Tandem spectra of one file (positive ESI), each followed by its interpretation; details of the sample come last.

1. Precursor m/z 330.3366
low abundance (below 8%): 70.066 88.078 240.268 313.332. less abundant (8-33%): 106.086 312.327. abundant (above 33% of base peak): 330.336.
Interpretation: The ion is C20H44NO2+. A better scan would help confirm this. Retention 7.1 min.
Peak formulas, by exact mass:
70.066: C4H8N+
106.086: C4H12NO2+
240.268: C16H34N+ (loss of C4H10O2)
312.327: C20H42NO+ (loss of H2O)
330.336: C20H44NO2+ precursor

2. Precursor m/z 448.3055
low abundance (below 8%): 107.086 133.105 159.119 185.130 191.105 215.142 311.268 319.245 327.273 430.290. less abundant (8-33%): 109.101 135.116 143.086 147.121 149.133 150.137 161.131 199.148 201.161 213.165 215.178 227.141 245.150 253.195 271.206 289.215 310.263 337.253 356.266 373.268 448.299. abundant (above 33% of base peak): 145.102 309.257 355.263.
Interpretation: The ion is C26H42NO5+. Class: Steroids and steroid derivatives. Retention 5.6 min.
Peak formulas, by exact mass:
107.086: C8H11+
109.101: C8H13+
135.116: C10H15+
143.086: C11H11+
145.102: C11H13+
149.133: C11H17+
199.148: C15H19+
213.165: C16H21+
253.195: C19H25+
271.206: C19H27O+
337.253: C24H33O+
355.263: C24H35O2+ (loss of C2H7NO3)

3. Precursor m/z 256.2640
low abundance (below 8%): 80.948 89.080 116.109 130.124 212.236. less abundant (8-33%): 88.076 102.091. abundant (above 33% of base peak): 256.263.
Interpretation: The ion is C16H34NO+. A better scan would help confirm this. Retention 8.3 min.

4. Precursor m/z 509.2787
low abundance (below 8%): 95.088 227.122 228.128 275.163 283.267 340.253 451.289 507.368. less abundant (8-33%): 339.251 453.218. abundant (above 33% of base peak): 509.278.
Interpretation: Tentative composition C29H43NaO4P+. Another ion of the same compound would help confirm this. Retention 8.3 min.

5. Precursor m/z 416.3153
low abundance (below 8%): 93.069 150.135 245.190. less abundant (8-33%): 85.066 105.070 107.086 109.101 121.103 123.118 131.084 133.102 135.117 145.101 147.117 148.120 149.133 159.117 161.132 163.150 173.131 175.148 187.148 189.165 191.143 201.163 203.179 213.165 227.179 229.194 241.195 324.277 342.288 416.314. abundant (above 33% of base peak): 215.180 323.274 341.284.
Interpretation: Likely Glycolithocholic acid, CC(CCC(=O)NCC(=O)O)C1CCC2C3CCC4CC(O)CCC4(C)C3CCC12C or a close isomer (C26H43NO4, [M+H-H2O]+). Class: Steroids and steroid derivatives. Retention 5.6 min.
Peak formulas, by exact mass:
105.070: C8H9+
107.086: C8H11+
109.101: C8H13+
123.118: C9H15+
133.102: C10H13+
135.117: C10H15+
145.101: C11H13+
147.117: C11H15+
149.133: C11H17+
159.117: C12H15+
161.132: C12H17+
175.148: C13H19+
187.148: C14H19+
189.165: C14H21+
191.143: C13H19O+
201.163: C15H21+
203.179: C15H23+
213.165: C16H21+
215.180: C16H23+
227.179: C17H23+
245.190: C17H25O+
323.274: C24H35+ (loss of C2H7NO3)
341.284: C24H37O+ (loss of C2H5NO2)
416.314: C26H42NO3+ precursor
Candidates, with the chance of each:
Glycolithocholic acid, CC(CCC(=O)NCC(=O)O)C1CCC2C3CCC4CC(O)CCC4(C)C3CCC12C as [M+H-H2O]+: 0.31
CC(CCC(=O)NCC(=O)O)C1CCC2C3CCC4CC=CCC4(C)C3CCC12C as [M+H]+ (in silico): 0.03
something else: 0.66

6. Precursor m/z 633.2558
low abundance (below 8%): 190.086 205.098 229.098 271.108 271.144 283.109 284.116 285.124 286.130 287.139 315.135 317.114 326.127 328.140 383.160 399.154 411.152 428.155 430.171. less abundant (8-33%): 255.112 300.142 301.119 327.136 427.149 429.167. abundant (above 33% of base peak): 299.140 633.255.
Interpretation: Tentative composition C33H37N4O9+. Retention 5.8 min.
Peak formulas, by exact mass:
205.098: C11H13N2O2+
299.140: C17H19N2O3+
301.119: C16H17N2O4+
327.136: C18H19N2O4+
411.152: C17H23N4O8+
429.167: C22H25N2O7+
633.255: C33H37N4O9+ precursor

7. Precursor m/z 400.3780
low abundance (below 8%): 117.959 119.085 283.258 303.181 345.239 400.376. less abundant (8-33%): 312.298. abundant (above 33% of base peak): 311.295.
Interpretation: Tentative composition C24H50NO3+. Retention 8.3 min.
Peak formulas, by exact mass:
311.295: C20H39O2+ (loss of C4H11NO)
400.376: C24H50NO3+ precursor
Candidates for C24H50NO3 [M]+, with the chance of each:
2-hydroxyethyl-dimethyl-(2-octadecanoyloxyethyl)azanium, CCCCCCCCCCCCCCCCCC(=O)OCC[N+](C)(C)CCO: 0.45
something else: 0.55

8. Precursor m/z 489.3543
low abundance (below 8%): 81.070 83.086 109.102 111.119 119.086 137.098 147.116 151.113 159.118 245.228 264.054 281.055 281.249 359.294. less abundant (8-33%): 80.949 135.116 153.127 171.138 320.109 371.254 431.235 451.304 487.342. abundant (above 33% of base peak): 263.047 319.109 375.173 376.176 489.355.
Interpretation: Low-mass fragments fit 151.113 C10H15O+, 119.086 C9H11+, 83.086 C6H11+, 81.070 C6H9+. Retention 8.3 min.

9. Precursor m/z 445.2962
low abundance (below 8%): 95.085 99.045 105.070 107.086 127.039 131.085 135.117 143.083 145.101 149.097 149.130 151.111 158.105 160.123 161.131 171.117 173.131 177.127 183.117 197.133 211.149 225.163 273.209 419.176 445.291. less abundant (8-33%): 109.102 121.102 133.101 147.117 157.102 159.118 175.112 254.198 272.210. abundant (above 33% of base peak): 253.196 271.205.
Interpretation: Ion C27H41O5+, likely [M+H]+ of C27H40O5; structure open. Class: Steroids and steroid derivatives. Retention 7.2 min.
Peak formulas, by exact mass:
95.085: C7H11+
109.102: C8H13+
121.102: C9H13+
131.085: C10H11+
133.101: C10H13+
135.117: C10H15+
145.101: C11H13+
147.117: C11H15+
157.102: C12H13+
159.118: C12H15+
171.117: C13H15+
175.112: C12H15O+
197.133: C15H17+
211.149: C16H19+
253.196: C19H25+
445.291: C27H41O5+ precursor

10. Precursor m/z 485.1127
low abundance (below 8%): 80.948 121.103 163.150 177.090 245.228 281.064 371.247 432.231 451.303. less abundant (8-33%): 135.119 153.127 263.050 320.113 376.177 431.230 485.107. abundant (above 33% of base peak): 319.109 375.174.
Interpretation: Tentative composition C23H21F3N2NaO3S+. Another ion of the same compound would help confirm this. Retention 8.3 min.

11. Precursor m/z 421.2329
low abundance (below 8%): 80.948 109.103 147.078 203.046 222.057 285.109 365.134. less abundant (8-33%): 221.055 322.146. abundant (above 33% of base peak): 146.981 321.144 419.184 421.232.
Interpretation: The ion is C18H39NaO7P+. A better scan would help confirm this. Retention 7.4 min.

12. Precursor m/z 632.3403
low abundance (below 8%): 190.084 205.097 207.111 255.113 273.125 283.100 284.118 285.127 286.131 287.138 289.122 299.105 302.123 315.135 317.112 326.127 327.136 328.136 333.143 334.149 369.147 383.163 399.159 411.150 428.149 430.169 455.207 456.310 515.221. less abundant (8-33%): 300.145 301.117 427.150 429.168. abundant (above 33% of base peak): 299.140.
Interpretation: The ion is C32H51NNaO10+. A better scan would help confirm this. Retention 5.8 min.

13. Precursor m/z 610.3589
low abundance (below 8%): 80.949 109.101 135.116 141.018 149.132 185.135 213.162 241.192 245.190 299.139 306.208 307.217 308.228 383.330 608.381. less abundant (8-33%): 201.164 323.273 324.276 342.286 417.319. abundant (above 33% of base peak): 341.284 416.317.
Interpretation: Tentatively CC(CCC(=O)NCC(=O)O)C1CCC2C3CCC4CC(OC5OC(C(=O)O)C(O)C(O)C5O)CCC4(C)C3CCC12C or a related isomer (C32H51NO10, [M+H]+). Class: Steroids and steroid derivatives. Retention 5.8 min.
Peak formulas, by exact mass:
109.101: C8H13+
141.018: C6H5O4+
149.132: C11H17+
201.164: C15H21+
245.190: C17H25O+
306.208: C18H28NO3+
323.273: C24H35+
341.284: C24H37O+
383.330: C27H43O+
416.317: C26H42NO3+
Candidates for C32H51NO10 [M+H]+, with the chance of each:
CC(CCC(=O)NCC(=O)O)C1CCC2C3CCC4CC(OC5OC(C(=O)O)C(O)C(O)C5O)CCC4(C)C3CCC12C: 0.59
something else: 0.41

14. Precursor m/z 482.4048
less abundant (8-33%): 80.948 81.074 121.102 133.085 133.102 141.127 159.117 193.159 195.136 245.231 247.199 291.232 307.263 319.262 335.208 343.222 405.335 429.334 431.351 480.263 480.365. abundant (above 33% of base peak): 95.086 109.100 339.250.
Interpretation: Low-mass fragments fit 159.117 C12H15+, 95.086 C7H11+. Retention 8.2 min.

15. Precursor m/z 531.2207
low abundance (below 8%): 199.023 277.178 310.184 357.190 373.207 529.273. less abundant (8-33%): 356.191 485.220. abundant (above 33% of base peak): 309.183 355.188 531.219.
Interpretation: Ion C26H36NaO10+, likely [M+Na]+ of C26H36O10; structure open. Retention 6.0 min.
Peak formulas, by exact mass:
199.023: C8H7O6+
309.183: C19H26NaO2+
355.188: C20H28NaO4+
357.190: C16H30NaO7+
531.219: C26H36NaO10+ precursor

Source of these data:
Organism: Homo sapiens
Instrument: maXis
Preparation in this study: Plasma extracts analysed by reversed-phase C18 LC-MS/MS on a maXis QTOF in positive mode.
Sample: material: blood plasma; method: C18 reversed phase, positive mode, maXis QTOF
Data set: ONR - Human-Plasma - QTOF
Repository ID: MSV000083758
